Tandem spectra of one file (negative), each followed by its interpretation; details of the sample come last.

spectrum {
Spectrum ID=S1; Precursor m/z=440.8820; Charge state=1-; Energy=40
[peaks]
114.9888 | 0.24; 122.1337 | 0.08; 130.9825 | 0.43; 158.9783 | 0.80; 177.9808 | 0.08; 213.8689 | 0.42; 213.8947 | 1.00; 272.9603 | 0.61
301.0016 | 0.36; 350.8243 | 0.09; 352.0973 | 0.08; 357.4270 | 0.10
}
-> Likely inorganic or metal-containing ion. (p = 0.65). RT 73 s.

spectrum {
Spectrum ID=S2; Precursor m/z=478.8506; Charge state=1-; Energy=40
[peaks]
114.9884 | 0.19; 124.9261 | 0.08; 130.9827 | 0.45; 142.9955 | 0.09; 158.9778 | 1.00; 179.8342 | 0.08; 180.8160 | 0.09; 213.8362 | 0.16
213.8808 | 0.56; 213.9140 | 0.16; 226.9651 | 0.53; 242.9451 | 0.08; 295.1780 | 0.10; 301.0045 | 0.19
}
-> Likely inorganic or metal-containing ion. (p = 0.80). RT 73 s.

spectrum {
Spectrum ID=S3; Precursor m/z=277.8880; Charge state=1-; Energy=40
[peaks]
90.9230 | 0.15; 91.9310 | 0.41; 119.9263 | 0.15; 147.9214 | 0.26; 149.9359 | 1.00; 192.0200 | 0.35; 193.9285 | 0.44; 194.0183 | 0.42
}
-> Likely inorganic or metal-containing ion. (p = 0.80). RT 73 s.

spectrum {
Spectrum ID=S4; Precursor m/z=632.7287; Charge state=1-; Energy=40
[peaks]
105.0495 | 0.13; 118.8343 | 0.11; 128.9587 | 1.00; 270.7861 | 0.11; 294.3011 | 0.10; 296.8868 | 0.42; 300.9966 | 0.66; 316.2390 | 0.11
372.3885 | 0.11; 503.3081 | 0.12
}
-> Likely inorganic or metal-containing ion. (p = 0.80). RT 74 s.

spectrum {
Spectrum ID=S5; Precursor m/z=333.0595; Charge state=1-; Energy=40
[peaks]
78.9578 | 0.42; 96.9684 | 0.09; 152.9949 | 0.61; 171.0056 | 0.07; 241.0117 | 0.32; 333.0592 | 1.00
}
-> Precursor loses C6H10O5 to 171.0056, C6H12O6 to 152.9949. RT 74 s.

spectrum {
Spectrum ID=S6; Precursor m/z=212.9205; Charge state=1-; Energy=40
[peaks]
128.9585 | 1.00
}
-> Likely inorganic or metal-containing ion. A better scan would help confirm this. (p = 0.78). RT 74 s.

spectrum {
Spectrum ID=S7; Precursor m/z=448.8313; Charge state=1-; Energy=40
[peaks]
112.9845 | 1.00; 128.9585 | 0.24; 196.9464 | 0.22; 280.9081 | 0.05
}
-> Likely inorganic or metal-containing ion. (p = 0.80). RT 74 s.

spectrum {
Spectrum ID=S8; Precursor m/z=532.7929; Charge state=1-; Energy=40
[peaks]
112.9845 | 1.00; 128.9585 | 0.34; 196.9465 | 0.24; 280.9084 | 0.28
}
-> Likely inorganic or metal-containing ion. (p = 0.80). RT 74 s.

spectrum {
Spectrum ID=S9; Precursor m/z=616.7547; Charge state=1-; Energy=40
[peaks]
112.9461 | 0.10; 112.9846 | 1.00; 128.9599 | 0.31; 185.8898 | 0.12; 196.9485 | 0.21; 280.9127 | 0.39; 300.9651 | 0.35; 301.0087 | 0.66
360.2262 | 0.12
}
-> Likely inorganic or metal-containing ion. (p = 0.80). RT 74 s.

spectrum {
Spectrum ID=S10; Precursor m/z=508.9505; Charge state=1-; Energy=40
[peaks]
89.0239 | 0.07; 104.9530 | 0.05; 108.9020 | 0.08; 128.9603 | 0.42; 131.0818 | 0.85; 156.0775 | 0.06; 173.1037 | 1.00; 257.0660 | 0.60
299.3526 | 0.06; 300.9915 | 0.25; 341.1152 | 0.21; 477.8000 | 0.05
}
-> Likely inorganic or metal-containing ion. A better scan would help confirm this. (p = 0.78). RT 75 s.

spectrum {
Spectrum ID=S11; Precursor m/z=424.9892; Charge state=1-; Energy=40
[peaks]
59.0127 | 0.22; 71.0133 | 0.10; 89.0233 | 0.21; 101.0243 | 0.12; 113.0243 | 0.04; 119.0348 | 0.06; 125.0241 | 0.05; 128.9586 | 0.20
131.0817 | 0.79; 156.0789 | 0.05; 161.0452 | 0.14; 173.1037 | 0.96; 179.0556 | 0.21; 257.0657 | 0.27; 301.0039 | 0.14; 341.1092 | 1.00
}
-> Unassigned. RT 75 s.

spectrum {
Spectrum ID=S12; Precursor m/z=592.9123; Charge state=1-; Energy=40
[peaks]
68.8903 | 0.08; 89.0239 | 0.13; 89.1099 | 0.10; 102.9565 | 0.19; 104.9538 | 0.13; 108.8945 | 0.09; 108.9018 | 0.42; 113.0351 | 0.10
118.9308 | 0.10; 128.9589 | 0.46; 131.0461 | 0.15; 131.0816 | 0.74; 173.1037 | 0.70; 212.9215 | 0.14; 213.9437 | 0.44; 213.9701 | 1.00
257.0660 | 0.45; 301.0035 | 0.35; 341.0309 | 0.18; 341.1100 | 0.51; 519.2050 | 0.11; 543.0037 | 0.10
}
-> Unknown. RT 75 s.

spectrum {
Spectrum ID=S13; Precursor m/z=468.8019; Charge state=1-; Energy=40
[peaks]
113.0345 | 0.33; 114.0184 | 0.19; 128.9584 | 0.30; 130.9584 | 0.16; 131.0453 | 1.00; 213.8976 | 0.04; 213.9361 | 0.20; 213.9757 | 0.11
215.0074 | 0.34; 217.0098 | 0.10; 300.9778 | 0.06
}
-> Not annotated. The spectrum may be mixed. RT 75 s.

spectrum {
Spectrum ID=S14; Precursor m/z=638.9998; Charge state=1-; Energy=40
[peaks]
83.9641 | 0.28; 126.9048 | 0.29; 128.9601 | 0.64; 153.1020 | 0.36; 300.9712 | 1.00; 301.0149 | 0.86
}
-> Likely inorganic or metal-containing ion. (p = 0.65). RT 75 s.

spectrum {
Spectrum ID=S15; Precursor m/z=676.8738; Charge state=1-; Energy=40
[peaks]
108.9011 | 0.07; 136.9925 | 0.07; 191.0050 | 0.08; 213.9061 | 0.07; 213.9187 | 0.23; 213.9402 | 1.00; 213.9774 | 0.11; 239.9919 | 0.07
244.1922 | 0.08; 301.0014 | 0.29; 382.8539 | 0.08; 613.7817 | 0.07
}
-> Likely inorganic or metal-containing ion. (p = 0.65) The spectrum may be mixed. RT 75 s.

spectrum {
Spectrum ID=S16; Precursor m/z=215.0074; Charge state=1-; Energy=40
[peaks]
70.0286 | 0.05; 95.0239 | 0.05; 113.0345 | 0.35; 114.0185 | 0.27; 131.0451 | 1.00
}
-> Unassigned. RT 75 s.

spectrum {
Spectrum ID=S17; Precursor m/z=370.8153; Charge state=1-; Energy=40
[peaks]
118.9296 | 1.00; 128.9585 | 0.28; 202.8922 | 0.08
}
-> Likely inorganic or metal-containing ion. (p = 0.80). RT 75 s.

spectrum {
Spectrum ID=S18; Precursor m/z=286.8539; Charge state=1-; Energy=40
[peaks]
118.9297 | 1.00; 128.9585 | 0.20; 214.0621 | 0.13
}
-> Likely inorganic or metal-containing ion. (p = 0.65). RT 75 s.

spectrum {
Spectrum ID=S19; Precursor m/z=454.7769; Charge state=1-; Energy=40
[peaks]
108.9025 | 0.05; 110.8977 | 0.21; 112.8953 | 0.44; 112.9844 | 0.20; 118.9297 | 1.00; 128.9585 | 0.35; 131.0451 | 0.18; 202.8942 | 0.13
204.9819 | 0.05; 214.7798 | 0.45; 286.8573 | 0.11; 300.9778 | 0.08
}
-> Likely inorganic or metal-containing ion. (p = 0.80). RT 76 s.

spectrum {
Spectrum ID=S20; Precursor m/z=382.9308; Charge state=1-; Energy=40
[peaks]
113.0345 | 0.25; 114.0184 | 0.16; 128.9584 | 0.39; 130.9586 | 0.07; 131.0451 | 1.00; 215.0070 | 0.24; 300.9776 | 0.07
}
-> Likely inorganic or metal-containing ion. A better scan would help confirm this. (p = 0.78). RT 76 s.

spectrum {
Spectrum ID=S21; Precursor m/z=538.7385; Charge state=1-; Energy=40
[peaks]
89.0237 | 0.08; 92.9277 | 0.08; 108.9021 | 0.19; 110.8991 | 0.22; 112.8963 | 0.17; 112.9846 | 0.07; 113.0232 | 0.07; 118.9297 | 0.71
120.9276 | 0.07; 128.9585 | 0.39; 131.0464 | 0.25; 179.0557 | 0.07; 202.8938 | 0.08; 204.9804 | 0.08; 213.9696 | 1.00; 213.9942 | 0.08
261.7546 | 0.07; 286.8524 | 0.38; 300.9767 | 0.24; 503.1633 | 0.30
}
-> Likely inorganic or metal-containing ion. (p = 0.65). RT 76 s.

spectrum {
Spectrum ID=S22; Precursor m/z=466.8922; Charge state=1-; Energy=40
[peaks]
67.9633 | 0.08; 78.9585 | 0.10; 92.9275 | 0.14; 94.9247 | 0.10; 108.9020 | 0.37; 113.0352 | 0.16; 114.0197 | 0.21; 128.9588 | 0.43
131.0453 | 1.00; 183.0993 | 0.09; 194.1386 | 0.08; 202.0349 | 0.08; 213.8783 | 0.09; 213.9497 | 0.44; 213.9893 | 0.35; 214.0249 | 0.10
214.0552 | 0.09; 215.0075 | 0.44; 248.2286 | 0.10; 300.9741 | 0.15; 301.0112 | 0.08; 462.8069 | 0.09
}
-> Likely inorganic or metal-containing ion. A better scan would help confirm this. (p = 0.78). RT 76 s.

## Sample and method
Source: Triticum aestivum
Mass spectrometer: Thermo Q Exactive HF-X Orbitrap
Study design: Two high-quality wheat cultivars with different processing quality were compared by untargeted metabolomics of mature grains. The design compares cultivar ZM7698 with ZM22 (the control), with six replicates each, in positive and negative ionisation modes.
Strain: Zhengmai 7698
Extract: 80% methanol
Method: negative polarity, C18
Material: grain
This injection: sample source: wheat grains
Study: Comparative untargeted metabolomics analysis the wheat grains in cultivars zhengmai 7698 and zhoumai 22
